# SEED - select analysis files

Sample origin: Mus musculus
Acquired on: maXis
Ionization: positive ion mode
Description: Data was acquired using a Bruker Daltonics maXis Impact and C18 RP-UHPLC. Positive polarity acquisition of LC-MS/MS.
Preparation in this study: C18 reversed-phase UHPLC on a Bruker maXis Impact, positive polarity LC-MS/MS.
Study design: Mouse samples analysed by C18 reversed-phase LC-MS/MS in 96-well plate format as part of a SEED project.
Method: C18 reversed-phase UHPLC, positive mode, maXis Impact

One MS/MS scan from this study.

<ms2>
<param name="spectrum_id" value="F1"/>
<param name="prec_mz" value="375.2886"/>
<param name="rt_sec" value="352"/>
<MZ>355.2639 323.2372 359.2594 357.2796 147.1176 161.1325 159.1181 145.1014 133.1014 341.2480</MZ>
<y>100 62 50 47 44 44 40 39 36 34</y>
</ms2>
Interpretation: Assigned ions: 359.2594 C23H35O3+, 357.2796 C24H37O2+, 323.2372 C23H31O+, 161.1325 C12H17+, 147.1176 C11H15+, 145.1014 C11H13+. Ion formula probably C24H39O3+.
